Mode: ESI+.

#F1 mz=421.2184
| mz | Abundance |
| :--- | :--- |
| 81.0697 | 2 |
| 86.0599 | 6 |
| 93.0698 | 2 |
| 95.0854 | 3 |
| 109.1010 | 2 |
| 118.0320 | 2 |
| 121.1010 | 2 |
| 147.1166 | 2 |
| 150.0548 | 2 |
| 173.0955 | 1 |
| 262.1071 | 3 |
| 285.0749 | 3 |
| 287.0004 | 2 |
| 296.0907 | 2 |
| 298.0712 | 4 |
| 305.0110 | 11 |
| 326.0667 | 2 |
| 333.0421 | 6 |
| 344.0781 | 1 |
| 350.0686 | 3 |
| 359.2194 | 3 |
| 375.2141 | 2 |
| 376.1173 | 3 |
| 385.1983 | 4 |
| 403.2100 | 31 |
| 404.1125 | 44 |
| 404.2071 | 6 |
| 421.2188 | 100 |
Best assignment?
Tentative composition C21H34NaO7+. This scan alone may not settle the call. It comes off at 4.4 min.

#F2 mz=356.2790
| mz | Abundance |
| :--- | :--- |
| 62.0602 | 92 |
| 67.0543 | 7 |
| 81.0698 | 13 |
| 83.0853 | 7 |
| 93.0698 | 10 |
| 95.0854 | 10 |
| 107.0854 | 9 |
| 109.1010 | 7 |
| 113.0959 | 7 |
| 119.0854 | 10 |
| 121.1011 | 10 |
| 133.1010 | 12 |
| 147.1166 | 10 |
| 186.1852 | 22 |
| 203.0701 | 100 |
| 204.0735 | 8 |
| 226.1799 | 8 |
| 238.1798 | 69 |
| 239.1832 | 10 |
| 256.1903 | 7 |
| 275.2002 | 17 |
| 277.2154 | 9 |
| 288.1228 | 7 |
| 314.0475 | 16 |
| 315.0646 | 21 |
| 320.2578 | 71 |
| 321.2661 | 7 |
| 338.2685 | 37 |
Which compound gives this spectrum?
C20H38NO4+; most likely C20H37NO4 as [M+H]+. No structure assigned. Estimated probability 0.81. It comes off at 4.4 min.
Assigned peaks: 62.0602 = C2H8NO+; 67.0543 = C5H7+; 81.0698 = C6H9+; 83.0853 = C6H11+; 93.0698 = C7H9+; 95.0854 = C7H11+; 107.0854 = C8H11+; 109.1010 = C8H13+; 113.0959 = C7H13O+; 119.0854 = C9H11+; 133.1010 = C10H13+; 147.1166 = C11H15+; 186.1852 = C11H24NO+ (loss of C9H14O3); 226.1799 = C13H24NO2+ (loss of C7H14O2); 238.1798 = C14H24NO2+ (loss of C6H14O2); 256.1903 = C14H26NO3+ (loss of C6H12O); 275.2002 = C18H27O2+ (loss of C2H11NO2); 277.2154 = C18H29O2+ (loss of C2H9NO2); 320.2578 = C20H34NO2+ (loss of 2 H2O); 338.2685 = C20H36NO3+ (loss of H2O)

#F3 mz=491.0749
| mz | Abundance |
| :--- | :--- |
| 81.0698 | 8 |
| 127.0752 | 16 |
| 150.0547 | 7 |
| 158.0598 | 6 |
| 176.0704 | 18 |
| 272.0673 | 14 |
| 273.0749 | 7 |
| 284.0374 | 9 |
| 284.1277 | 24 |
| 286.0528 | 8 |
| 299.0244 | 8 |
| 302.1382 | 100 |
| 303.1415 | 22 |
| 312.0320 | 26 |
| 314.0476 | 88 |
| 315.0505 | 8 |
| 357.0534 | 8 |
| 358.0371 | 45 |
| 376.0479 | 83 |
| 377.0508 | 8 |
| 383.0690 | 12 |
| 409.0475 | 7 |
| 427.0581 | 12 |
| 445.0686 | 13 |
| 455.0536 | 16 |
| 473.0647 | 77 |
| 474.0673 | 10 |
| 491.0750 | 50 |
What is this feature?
Losses from the precursor: H2O to 473.0647, 2 H2O to 455.0536, CH2O2 to 445.0686, CH2O2 + H2O to 427.0581. Small ions: 127.0752 C7H11O2+, 81.0698 C6H9+. It comes off at 4.4 min.

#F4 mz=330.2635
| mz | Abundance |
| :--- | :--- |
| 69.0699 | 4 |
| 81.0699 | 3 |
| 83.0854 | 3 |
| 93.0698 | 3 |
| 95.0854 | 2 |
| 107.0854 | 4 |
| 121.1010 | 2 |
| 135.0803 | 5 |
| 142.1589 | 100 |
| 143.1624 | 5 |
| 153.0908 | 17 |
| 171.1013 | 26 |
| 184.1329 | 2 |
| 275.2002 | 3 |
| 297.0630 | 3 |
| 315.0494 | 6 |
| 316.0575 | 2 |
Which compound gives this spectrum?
Tentative composition C18H36NO4+. Estimated probability 0.81. It comes off at 4.4 min.
Assigned peaks: 69.0699 = C5H9+; 135.0803 = C9H11O+ (loss of C9H25NO3); 142.1589 = C9H20N+ (loss of C9H16O4); 153.0908 = C9H13O2+ (loss of C9H23NO2); 171.1013 = C9H15O3+ (loss of C9H21NO)

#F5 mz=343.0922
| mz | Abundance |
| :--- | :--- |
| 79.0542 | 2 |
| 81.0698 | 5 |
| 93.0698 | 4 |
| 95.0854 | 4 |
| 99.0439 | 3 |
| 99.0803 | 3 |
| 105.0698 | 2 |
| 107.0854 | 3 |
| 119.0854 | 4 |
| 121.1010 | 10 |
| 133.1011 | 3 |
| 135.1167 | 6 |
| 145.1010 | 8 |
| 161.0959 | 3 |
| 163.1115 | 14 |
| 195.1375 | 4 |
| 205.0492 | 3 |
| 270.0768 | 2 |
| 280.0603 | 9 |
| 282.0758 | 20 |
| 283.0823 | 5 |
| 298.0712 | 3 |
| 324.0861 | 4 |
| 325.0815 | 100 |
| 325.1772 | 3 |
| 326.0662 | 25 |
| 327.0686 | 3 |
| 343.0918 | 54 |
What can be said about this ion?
Tentative composition C17H15N2O6+. Estimated probability 0.76. It comes off at 4.4 min.
Assigned peaks: 81.0698 = C6H9+; 119.0854 = C9H11+; 280.0603 = C16H10NO4+ (loss of CH5NO2); 282.0758 = C16H12NO4+ (loss of CH3NO2); 325.0815 = C17H13N2O5+ (loss of H2O); 326.0662 = C17H12NO6+ (loss of NH3); 343.0918 = C17H15N2O6+ precursor

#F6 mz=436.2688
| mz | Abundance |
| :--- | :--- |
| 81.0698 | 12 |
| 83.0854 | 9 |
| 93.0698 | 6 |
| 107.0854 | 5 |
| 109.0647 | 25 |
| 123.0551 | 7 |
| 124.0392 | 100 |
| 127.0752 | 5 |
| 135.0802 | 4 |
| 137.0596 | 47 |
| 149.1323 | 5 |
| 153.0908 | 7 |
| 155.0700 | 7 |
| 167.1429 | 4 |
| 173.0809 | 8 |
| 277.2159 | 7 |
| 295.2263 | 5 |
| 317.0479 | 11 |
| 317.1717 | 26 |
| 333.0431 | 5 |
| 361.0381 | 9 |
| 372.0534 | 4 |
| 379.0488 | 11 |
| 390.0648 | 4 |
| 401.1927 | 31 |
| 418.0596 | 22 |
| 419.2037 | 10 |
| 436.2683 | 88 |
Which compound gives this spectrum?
Tentative composition C24H38NO6+. This ion alone may not settle the call. Estimated probability 0.81. It comes off at 4.4 min.
Assigned peaks: 81.0698 = C6H9+; 83.0854 = C6H11+; 93.0698 = C7H9+; 107.0854 = C8H11+; 109.0647 = C7H9O+; 127.0752 = C7H11O2+; 135.0802 = C9H11O+; 137.0596 = C8H9O2+; 149.1323 = C11H17+; 153.0908 = C9H13O2+; 155.0700 = C8H11O3+; 173.0809 = C8H13O4+; 277.2159 = C18H29O2+ (loss of C6H9NO4); 295.2263 = C18H31O3+ (loss of C6H7NO3); 436.2683 = C24H38NO6+ precursor

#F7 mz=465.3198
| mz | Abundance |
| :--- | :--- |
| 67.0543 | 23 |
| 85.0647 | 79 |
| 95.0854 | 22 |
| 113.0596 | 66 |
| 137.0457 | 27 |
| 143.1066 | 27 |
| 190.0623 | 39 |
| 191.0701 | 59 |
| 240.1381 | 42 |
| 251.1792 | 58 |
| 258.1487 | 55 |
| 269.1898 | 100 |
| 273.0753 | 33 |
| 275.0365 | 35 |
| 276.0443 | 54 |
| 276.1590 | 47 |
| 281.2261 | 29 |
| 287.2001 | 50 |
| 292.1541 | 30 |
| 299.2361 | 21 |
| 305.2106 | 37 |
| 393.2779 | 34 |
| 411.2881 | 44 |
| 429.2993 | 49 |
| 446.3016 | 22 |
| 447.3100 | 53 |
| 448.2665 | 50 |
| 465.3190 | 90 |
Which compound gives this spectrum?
C27H45O6+; most likely C27H44O6 as [M+H]+. No structure assigned. Likely class: Steroids and steroid derivatives. Estimated probability 0.76. It comes off at 4.4 min.
Assigned peaks: 67.0543 = C5H7+; 85.0647 = C5H9O+; 95.0854 = C7H11+; 113.0596 = C6H9O2+; 143.1066 = C8H15O2+; 190.0623 = C11H10O3+•; 191.0701 = C11H11O3+; 251.1792 = C19H23+; 287.2001 = C19H27O2+ (loss of C8H18O4); 299.2361 = C21H31O+ (loss of C6H14O5); 305.2106 = C19H29O3+ (loss of C8H16O3); 393.2779 = C27H37O2+ (loss of H8O4); 411.2881 = C27H39O3+ (loss of 3 H2O); 429.2993 = C27H41O4+ (loss of 2 H2O); 446.3016 = C27H42O5+•; 447.3100 = C27H43O5+ (loss of H2O); 465.3190 = C27H45O6+ precursor

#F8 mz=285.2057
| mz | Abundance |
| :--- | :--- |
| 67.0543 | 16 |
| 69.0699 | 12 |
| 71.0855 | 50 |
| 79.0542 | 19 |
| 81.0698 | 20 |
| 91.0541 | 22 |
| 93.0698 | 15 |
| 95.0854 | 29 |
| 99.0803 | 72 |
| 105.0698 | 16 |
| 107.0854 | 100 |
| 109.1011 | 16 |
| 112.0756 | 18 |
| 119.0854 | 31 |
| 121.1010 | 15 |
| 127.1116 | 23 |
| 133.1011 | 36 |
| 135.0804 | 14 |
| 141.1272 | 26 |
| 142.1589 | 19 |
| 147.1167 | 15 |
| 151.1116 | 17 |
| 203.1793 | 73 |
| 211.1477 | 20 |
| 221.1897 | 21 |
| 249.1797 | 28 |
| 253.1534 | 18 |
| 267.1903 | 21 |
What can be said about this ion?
C16H29O4+; most likely C16H28O4 as [M+H]+. No structure assigned. Estimated probability 0.79. It comes off at 4.5 min.
Assigned peaks: 67.0543 = C5H7+; 69.0699 = C5H9+; 71.0855 = C5H11+; 79.0542 = C6H7+; 81.0698 = C6H9+; 91.0541 = C7H7+ (loss of C9H22O4); 93.0698 = C7H9+ (loss of C9H20O4); 95.0854 = C7H11+ (loss of C9H18O4); 99.0803 = C6H11O+ (loss of C10H18O3); 105.0698 = C8H9+ (loss of C8H20O4); 107.0854 = C8H11+ (loss of C8H18O4); 109.1011 = C8H13+ (loss of C8H16O4); 119.0854 = C9H11+ (loss of C7H18O4); 127.1116 = C8H15O+ (loss of C8H14O3); 133.1011 = C10H13+ (loss of C6H16O4); 135.0804 = C9H11O+ (loss of C7H18O3); 141.1272 = C9H17O+ (loss of C7H12O3); 147.1167 = C11H15+ (loss of C5H14O4); 151.1116 = C10H15O+ (loss of C6H14O3); 203.1793 = C15H23+ (loss of CH6O4); 221.1897 = C15H25O+ (loss of CH2O2 + H2O)

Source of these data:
Sample origin: Alternaria
Instrument: Q Exactive
Preparation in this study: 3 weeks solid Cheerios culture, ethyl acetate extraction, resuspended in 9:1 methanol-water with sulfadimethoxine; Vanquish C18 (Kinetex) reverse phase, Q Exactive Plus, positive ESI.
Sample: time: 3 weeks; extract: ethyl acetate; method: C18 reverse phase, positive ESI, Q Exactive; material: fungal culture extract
Data set: Chemical and Genetic Fungal Diversity
